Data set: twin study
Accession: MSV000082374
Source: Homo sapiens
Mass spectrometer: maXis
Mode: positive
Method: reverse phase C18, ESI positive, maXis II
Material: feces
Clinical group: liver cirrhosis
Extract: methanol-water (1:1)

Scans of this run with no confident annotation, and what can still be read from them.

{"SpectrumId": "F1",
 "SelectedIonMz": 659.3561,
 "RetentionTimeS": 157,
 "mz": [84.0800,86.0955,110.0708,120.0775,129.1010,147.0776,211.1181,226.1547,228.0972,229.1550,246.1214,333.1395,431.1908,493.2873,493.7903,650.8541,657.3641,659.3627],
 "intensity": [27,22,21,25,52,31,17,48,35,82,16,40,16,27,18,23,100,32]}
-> Small ions: 86.0955 C5H12N+, 84.0800 C5H10N+. Possible markers: 86.0955 (leucine or isoleucine immonium), 84.0800 (lysine or pipecolate immonium).

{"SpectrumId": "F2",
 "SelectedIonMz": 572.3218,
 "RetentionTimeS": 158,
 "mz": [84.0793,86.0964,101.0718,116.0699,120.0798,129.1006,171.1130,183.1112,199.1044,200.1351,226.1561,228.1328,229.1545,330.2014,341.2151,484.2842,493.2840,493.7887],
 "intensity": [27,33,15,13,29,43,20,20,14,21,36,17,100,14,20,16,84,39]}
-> Small ions: 116.0699 C5H10NO2+, 101.0718 C4H9N2O+, 86.0964 C5H12N+, 84.0793 C5H10N+. Possible markers: 86.0964 (leucine or isoleucine immonium), 84.0793 (lysine or pipecolate immonium).

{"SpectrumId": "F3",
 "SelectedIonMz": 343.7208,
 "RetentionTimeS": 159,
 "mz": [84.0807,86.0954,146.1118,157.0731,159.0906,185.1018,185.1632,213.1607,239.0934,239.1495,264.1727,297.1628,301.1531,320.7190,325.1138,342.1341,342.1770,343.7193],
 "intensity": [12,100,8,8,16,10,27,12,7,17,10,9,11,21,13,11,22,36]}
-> Small ions: 86.0954 C5H12N+, 84.0807 C5H10N+. Possible markers: 86.0954 (leucine or isoleucine immonium).

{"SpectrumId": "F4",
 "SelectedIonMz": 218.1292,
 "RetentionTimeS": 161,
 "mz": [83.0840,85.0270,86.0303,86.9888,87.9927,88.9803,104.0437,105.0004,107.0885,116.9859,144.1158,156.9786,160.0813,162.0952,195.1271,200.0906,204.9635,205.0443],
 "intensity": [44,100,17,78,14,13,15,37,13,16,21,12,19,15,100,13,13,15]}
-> Small ions: 83.0840 C6H11+.

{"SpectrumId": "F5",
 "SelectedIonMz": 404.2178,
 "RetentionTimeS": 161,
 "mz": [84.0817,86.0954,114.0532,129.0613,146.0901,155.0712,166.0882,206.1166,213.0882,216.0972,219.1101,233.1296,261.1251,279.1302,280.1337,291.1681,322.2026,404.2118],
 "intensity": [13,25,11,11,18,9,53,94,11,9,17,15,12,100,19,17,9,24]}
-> Small ions: 86.0954 C5H12N+, 84.0817 C5H10N+. Possible markers: 86.0954 (leucine or isoleucine immonium).

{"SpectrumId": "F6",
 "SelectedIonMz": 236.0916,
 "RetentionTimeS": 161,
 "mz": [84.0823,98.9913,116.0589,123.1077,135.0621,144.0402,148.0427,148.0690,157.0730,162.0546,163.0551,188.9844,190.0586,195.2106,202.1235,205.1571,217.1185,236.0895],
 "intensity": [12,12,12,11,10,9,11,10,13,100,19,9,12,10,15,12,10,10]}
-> Best ion formula, uncertain: C12H14NO4+. Much of the strong signal is not assigned to this ion.

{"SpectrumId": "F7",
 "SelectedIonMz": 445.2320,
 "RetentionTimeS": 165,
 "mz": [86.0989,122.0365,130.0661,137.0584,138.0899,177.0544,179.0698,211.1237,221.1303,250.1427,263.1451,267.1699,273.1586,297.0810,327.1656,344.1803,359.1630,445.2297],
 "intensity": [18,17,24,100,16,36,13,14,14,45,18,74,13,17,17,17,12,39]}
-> Best ion formula, uncertain: C24H33N2O6+.
Assigned peaks: 122.0365 C7H6O2+•; 137.0584 C8H9O2+; 138.0899 C8H12NO+; 177.0544 C10H9O3+; 179.0698 C10H11O3+; 211.1237 C14H15N2+; 221.1303 C17H17+; 250.1427 C14H20NO3+ (C10H13NO3 lost); 267.1699 C14H23N2O3+ (C10H10O3 lost); 273.1586 C16H21N2O2+ (C8H12O4 lost); 327.1656 C16H25NO6+•; 445.2297 C24H33N2O6+ precursor
Possible structures for C24H32N2O6 [M+H]+ (probability): JBIR-94, COc1cc(CCC(=O)NCCCCNC(=O)CCc2ccc(O)c(OC)c2)ccc1O, p=38%; other, p=62%

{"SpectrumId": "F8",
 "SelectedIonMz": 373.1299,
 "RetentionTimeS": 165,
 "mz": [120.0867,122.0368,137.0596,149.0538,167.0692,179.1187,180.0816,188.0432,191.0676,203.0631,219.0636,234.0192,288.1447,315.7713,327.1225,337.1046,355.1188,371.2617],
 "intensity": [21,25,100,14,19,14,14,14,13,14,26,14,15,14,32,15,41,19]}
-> Best ion formula, uncertain: C20H21O7+. A better scan would help confirm this.

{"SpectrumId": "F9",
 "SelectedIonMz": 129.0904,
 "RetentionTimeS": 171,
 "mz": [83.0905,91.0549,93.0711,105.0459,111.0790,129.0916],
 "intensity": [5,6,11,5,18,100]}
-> Ion C7H13O2+, likely [M+H]+ of C7H12O2; structure open.

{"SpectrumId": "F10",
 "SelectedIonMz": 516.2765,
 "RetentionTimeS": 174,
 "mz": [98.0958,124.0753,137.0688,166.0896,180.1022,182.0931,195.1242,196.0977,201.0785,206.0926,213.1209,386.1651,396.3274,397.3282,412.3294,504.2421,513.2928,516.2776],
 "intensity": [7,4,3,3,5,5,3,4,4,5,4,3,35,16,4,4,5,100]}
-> Best ion formula, uncertain: C27H43NNaO5S+. Another ion of the same compound would help confirm this.

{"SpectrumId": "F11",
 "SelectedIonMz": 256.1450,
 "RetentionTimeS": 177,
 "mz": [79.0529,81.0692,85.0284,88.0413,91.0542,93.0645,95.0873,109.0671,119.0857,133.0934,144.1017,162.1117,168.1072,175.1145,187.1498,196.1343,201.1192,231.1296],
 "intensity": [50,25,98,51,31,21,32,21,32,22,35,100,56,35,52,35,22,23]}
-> Small ions: 119.0857 C9H11+, 91.0542 C7H7+, 81.0692 C6H9+. Possible markers: 91.0542 (benzyl or tropylium).

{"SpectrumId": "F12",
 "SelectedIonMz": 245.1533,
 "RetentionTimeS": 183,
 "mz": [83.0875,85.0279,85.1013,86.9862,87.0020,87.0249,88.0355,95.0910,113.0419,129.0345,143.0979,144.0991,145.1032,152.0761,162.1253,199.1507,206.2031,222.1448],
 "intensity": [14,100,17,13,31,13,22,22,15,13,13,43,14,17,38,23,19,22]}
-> Best ion formula, uncertain: C16H21O2+. Much of the strong signal is not assigned to this ion.

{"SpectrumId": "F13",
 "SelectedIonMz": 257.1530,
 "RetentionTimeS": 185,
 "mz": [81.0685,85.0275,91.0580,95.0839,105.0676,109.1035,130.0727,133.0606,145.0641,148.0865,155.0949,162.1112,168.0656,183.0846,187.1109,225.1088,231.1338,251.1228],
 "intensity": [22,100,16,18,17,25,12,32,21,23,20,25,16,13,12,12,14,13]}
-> Best ion formula, uncertain: C17H21O2+. Much of the strong signal is not assigned to this ion.

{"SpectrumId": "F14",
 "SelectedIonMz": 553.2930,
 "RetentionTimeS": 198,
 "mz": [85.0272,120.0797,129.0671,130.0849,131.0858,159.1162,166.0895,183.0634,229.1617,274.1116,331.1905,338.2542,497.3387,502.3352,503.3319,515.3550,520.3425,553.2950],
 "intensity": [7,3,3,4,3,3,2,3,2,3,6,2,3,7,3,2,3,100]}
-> Small ions: 159.1162 C12H15+, 131.0858 C10H11+.

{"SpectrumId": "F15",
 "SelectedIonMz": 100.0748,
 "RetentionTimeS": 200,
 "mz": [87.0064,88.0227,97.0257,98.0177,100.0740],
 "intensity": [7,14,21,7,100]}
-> Best ion formula, uncertain: C5H10NO+. A better scan would help confirm this.

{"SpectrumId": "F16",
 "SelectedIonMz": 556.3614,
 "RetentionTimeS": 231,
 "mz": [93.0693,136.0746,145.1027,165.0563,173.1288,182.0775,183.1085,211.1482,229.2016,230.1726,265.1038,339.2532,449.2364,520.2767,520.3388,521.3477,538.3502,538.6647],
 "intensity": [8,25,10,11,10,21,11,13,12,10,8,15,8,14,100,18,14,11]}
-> Best ion formula, uncertain: C33H50NO6+. Class: Steroids and steroid derivatives.
Assigned peaks: 93.0693 C7H9+; 136.0746 C8H10NO+; 165.0563 C12H7N+•; 211.1482 C16H19+; 230.1726 C12H24NO3+; 339.2532 C20H35O4+; 520.3388 C33H46NO4+ (2 H2O lost); 521.3477 C33H47NO4+•; 538.3502 C33H48NO5+ (H2O lost)

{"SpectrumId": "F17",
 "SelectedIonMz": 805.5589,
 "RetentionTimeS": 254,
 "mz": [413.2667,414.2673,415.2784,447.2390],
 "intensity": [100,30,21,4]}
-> [M+Na]+ of C48H78O8; a weak lead is CC(CCC(=O)O)C1CCC2C3C(O)CC4CC(OC(=O)CCC(C)C5CCC6C7C(O)CC8CC(O)CCC8(C)C7CC(O)C56C)CCC4(C)C3CCC12C or something close to it. Another ion of the same compound would help confirm this.
Assigned peaks: 415.2784 C24H40NaO4+; 447.2390 C25H35O7+

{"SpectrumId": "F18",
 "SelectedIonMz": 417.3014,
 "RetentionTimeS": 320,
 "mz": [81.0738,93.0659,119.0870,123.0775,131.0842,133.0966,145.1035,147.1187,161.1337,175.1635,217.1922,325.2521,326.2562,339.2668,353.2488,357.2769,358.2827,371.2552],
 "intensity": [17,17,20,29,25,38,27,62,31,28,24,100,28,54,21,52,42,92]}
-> Best ion formula, uncertain: C26H41O4+. A better scan would help confirm this.

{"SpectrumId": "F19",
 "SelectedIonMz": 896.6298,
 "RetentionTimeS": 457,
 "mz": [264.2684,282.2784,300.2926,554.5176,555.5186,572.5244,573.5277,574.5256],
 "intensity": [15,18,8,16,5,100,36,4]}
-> Best ion formula, uncertain: C46H90NO15+. A better scan would help confirm this.
Assigned peaks: 264.2684 C18H34N+; 282.2784 C18H36NO+; 572.5244 C34H70NO5+

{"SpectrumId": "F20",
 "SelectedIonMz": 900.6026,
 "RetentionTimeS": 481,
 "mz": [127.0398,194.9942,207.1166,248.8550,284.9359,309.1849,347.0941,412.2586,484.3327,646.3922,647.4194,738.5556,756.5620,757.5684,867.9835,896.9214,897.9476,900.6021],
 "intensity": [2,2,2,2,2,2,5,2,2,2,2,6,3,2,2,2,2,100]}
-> Tentatively the lipid Hex2Cer 34:1;O3 (C46H87NO14, [M+Na]+). Another ion of the same compound would help confirm this.
Assigned peaks: 207.1166 C16H15+; 309.1849 C21H25O2+; 647.4194 C30H63O14+; 757.5684 C39H81O13+ (C7H6NNaO lost); 900.6021 C46H87NNaO14+ precursor

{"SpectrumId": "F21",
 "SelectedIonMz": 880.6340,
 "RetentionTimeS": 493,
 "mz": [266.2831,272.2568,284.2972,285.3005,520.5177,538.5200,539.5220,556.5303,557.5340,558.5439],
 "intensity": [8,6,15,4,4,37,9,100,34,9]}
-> Best ion formula, uncertain: C46H90NO14+. Another ion of the same compound would help confirm this.
Assigned peaks: 266.2831 C18H36N+; 272.2568 C16H34NO2+; 538.5200 C34H68NO3+; 556.5303 C34H70NO4+; 558.5439 C34H72NO4+

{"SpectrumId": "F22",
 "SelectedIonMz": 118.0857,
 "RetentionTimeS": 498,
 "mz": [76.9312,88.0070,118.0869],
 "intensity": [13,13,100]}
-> Best ion formula, uncertain: C5H12NO2+. Another ion of the same compound would help confirm this.

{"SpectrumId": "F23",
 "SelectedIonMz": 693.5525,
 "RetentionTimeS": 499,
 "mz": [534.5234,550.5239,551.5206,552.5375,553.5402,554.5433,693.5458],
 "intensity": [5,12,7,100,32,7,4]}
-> Tentatively the lipid PE-Cer 35:0;O3 (C37H77N2O7P, [M+H]+).
Assigned peaks: 534.5234 C35H68NO2+ (C2H10NO5P lost); 693.5458 C37H78N2O7P+ precursor

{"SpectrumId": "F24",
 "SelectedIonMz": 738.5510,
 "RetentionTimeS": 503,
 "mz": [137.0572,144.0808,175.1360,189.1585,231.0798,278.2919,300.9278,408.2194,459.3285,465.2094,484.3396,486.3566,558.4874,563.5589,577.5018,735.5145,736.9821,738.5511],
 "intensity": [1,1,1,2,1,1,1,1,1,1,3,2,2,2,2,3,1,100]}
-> Probably HexCer 34:1;O3, C40H77NO9, as [M+Na]+. Another ion of the same compound would help confirm this.
Assigned peaks: 137.0572 C6H10NaO2+; 144.0808 C10H10N+; 175.1360 C12H17N+•; 231.0798 C17H11O+; 484.3396 C27H48O7+•; 558.4874 C34H65NNaO3+ (C6H12O6 lost); 577.5018 C33H69O7+ (C7H8NNaO2 lost); 738.5511 C40H77NNaO9+ precursor

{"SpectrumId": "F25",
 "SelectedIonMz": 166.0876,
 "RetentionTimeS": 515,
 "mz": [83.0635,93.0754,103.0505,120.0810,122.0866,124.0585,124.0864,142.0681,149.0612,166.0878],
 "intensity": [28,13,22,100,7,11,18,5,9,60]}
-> Neutral losses: CH2O2 to 120.0810. Small ions: 120.0810 C8H10N+. Possible markers: 120.0810 (phenylalanine immonium).

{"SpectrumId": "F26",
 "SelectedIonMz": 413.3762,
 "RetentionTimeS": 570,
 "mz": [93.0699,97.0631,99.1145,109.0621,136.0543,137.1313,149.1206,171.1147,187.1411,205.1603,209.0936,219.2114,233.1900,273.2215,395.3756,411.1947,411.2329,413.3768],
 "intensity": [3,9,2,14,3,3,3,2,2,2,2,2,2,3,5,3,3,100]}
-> The ion is C29H49O+. A better scan would help confirm this.
